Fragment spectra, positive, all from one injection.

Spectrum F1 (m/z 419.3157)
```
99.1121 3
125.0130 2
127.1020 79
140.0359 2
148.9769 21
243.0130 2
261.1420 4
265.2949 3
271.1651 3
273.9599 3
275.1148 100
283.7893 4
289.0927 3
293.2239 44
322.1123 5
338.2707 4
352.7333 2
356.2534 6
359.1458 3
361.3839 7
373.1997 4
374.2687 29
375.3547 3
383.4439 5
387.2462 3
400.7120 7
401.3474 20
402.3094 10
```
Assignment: Best ion formula, uncertain: C26H43O4+. This scan alone may not settle the call. Much of the strong signal is not assigned to this ion. RT = 366 s

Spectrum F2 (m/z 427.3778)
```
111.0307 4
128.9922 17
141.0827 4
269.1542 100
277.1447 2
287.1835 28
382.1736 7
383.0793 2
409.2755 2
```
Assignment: The ion is C26H51O4+. This scan alone may not settle the call. Much of the strong signal is not assigned to this ion. RT = 372 s

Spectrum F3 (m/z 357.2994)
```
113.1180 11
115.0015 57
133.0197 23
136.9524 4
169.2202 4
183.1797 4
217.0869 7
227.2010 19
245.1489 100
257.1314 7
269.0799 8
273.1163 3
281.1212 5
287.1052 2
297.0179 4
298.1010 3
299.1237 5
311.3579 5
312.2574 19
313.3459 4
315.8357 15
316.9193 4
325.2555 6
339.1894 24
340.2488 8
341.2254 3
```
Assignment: Best ion formula, uncertain: C21H41O4+. Much of the strong signal is not assigned to this ion. RT = 383 s

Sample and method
Source: Mus musculus
MS platform: LTQ Orbitrap Velos
Study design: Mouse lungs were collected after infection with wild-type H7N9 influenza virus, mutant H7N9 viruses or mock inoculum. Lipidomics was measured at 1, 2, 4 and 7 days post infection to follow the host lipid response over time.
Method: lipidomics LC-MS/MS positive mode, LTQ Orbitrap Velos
Material: lung
Time: 7 days
Data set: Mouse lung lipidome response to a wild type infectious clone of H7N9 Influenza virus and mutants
